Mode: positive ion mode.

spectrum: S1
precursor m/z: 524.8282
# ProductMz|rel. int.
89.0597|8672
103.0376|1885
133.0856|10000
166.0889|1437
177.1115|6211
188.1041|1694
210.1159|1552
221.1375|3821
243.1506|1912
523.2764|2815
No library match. No confident formula. By mass alone: 89.0597 C4H9O2+. Possible markers: 89.0597 (polyethylene glycol unit). tR 209 s.

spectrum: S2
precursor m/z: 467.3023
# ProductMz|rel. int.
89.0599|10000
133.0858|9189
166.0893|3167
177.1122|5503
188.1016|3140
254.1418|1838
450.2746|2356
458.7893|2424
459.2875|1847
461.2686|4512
Best ion formula, uncertain: C26H43O7+. A better scan would help confirm this. tR 201 s.

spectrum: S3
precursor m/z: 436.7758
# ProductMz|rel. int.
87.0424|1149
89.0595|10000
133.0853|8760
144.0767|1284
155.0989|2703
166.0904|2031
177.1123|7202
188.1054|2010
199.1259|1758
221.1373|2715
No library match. No confident formula. By mass alone: 89.0595 C4H9O2+. Possible markers: 89.0595 (polyethylene glycol unit). tR 199 s.

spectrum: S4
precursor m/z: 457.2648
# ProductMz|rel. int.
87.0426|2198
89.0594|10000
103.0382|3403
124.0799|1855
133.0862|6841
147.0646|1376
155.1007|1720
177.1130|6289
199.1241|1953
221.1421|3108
The ion is C20H41O11+. A better scan would help confirm this. Confidence 0.92. tR 203 s.
Peak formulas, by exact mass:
  89.0594 C4H9O2+
  103.0382 C4H7O3+
  147.0646 C6H11O4+

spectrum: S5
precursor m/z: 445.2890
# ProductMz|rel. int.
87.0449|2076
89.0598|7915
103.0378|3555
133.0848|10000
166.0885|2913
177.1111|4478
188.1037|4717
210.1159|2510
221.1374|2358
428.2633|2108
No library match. No confident formula. Precursor loses NH3 to 428.2633. By mass alone: 103.0378 C4H7O3+, 89.0598 C4H9O2+. Possible markers: 89.0598 (polyethylene glycol unit). tR 200 s.

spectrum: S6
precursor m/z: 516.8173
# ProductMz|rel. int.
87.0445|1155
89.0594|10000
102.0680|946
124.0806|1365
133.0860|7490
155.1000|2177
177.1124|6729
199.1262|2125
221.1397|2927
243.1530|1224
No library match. No confident formula. By mass alone: 89.0594 C4H9O2+, 87.0445 C4H7O2+. Possible markers: 89.0594 (polyethylene glycol unit). tR 208 s.

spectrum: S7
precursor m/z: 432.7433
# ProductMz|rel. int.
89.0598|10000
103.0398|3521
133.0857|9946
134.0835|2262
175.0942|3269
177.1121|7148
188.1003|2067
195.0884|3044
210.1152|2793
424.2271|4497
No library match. No confident formula. By mass alone: 103.0398 C4H7O3+, 89.0598 C4H9O2+. Possible markers: 89.0598 (polyethylene glycol unit). tR 198 s.

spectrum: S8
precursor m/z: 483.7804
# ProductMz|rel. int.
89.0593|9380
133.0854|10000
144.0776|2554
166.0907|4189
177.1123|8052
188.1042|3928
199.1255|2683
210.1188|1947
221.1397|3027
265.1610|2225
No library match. No confident formula. By mass alone: 89.0593 C4H9O2+. Possible markers: 89.0593 (polyethylene glycol unit). tR 205 s.

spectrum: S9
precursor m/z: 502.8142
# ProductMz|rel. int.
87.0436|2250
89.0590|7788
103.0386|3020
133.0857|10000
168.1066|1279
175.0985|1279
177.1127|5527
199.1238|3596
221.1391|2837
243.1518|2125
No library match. No confident formula. By mass alone: 103.0386 C4H7O3+, 89.0590 C4H9O2+, 87.0436 C4H7O2+. Possible markers: 89.0590 (polyethylene glycol unit). tR 208 s.

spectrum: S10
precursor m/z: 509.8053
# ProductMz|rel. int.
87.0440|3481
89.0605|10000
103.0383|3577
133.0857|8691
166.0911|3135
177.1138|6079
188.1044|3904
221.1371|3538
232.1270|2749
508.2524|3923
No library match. No confident formula. By mass alone: 103.0383 C4H7O3+, 87.0440 C4H7O2+. tR 208 s.

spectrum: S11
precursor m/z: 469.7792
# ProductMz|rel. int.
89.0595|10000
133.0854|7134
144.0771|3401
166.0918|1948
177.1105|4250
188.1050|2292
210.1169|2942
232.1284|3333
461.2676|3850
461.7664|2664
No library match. No confident formula. By mass alone: 89.0595 C4H9O2+. Possible markers: 89.0595 (polyethylene glycol unit). tR 202 s.

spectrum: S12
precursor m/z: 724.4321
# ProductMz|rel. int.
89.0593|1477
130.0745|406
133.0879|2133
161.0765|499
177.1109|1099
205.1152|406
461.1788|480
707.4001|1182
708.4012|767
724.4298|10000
Best ion formula, uncertain: C31H66NO17+. A better scan would help confirm this. tR 201 s.

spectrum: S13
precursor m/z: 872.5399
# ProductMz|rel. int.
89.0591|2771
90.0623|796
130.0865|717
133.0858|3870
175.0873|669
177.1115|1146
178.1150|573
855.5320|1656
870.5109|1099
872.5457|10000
[M+NH4]+ of C38H78O20, probably OCCOCCOCCOCCOCCOCCOCCOCCOCCOCCOCCOCCOCCOCCOCCOCCOCCOCCOCCO. tR 200 s.

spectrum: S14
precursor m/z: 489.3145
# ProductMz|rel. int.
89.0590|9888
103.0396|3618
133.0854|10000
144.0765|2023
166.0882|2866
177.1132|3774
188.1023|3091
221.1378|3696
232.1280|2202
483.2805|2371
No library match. No confident formula. By mass alone: 103.0396 C4H7O3+, 89.0590 C4H9O2+. Possible markers: 89.0590 (polyethylene glycol unit). tR 205 s.

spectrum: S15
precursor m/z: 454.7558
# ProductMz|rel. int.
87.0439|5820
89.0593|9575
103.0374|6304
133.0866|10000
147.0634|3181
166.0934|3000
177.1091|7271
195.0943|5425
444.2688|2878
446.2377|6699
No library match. No confident formula. By mass alone: 89.0593 C4H9O2+, 87.0439 C4H7O2+. Possible markers: 89.0593 (polyethylene glycol unit). tR 200 s.

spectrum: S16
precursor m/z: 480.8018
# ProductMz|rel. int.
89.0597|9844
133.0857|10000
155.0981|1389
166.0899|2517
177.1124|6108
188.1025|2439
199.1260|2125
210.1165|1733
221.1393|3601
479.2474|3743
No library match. No confident formula. By mass alone: 89.0597 C4H9O2+. Possible markers: 89.0597 (polyethylene glycol unit). tR 204 s.

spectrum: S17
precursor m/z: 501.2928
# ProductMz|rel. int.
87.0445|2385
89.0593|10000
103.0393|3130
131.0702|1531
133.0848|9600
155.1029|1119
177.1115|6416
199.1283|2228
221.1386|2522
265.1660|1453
Best ion formula, uncertain: C22H45O12+. A better scan would help confirm this. Confidence 0.67. tR 208 s.
Peak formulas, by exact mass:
  87.0445 C4H7O2+
  89.0593 C4H9O2+
  103.0393 C4H7O3+
  131.0702 C6H11O3+
  221.1386 C10H21O5+

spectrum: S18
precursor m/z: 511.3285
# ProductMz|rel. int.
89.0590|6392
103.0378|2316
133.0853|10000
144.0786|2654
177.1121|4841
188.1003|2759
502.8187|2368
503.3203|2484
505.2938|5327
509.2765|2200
Best ion formula, uncertain: C28H47O8+. A better scan would help confirm this. tR 207 s.

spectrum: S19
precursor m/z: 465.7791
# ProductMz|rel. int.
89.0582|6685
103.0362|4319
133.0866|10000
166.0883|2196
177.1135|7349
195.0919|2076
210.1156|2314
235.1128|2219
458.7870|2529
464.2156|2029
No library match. No confident formula. tR 203 s.

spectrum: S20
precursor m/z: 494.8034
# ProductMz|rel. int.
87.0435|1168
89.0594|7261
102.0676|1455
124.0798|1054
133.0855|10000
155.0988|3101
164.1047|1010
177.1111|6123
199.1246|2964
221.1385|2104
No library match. No confident formula. By mass alone: 89.0594 C4H9O2+, 87.0435 C4H7O2+. Possible markers: 89.0594 (polyethylene glycol unit). tR 206 s.

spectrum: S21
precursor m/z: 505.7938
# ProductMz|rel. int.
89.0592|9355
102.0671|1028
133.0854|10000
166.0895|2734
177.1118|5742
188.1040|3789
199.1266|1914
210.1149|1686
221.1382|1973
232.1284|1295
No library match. No confident formula. By mass alone: 89.0592 C4H9O2+. Possible markers: 89.0592 (polyethylene glycol unit). tR 207 s.

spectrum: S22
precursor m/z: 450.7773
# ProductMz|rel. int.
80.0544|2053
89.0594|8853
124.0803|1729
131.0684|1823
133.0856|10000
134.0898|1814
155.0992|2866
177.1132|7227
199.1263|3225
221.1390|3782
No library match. No confident formula. By mass alone: 89.0594 C4H9O2+. Possible markers: 89.0594 (polyethylene glycol unit). tR 202 s.

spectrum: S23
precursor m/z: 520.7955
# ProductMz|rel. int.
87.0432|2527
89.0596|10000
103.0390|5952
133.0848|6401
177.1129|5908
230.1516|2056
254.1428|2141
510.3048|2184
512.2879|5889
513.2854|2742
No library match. No confident formula. By mass alone: 103.0390 C4H7O3+, 89.0596 C4H9O2+, 87.0432 C4H7O2+. Possible markers: 89.0596 (polyethylene glycol unit). tR 207 s.

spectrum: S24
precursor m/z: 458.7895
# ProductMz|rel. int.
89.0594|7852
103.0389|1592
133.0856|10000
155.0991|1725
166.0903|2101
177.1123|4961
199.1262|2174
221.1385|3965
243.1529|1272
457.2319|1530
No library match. No confident formula. By mass alone: 103.0389 C4H7O3+, 89.0594 C4H9O2+. Possible markers: 89.0594 (polyethylene glycol unit). tR 202 s.

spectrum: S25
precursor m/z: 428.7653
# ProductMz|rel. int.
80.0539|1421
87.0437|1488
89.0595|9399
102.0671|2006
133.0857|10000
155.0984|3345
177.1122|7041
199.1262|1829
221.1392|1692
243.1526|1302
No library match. No confident formula. By mass alone: 89.0595 C4H9O2+, 87.0437 C4H7O2+. Possible markers: 89.0595 (polyethylene glycol unit). tR 199 s.

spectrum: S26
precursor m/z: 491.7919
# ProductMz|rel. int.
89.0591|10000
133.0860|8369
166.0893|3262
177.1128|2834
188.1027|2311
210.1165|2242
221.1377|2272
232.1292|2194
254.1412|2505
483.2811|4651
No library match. No confident formula. By mass alone: 89.0591 C4H9O2+. Possible markers: 89.0591 (polyethylene glycol unit). tR 205 s.

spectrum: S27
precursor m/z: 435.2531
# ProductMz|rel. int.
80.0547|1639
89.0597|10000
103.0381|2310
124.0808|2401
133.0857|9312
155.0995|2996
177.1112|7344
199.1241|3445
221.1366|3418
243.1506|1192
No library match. No confident formula. By mass alone: 103.0381 C4H7O3+, 89.0597 C4H9O2+. Possible markers: 89.0597 (polyethylene glycol unit). tR 200 s.

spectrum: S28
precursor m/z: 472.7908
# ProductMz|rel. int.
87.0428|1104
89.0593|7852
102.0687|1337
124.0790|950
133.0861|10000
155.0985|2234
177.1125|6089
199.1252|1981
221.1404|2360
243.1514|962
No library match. No confident formula. By mass alone: 89.0593 C4H9O2+. Possible markers: 89.0593 (polyethylene glycol unit). tR 204 s.

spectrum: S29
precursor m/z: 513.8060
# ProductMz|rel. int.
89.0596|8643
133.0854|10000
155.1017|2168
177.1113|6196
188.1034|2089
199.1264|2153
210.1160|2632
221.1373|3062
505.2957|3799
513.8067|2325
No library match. No confident formula. By mass alone: 89.0596 C4H9O2+. Possible markers: 89.0596 (polyethylene glycol unit). tR 207 s.

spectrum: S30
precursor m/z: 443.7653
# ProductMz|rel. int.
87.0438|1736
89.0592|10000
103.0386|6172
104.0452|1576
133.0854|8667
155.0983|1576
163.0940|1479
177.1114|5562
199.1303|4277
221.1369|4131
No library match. No confident formula. By mass alone: 103.0386 C4H7O3+, 89.0592 C4H9O2+, 87.0438 C4H7O2+. Possible markers: 89.0592 (polyethylene glycol unit). tR 200 s.

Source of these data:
Species: Homo sapiens
Instrument: maXis impact HD
Study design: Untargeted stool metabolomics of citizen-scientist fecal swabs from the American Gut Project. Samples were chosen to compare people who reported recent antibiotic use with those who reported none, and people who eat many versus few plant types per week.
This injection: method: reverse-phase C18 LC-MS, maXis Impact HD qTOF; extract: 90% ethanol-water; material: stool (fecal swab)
Study: American Gut Phase 1 - Metabolomics
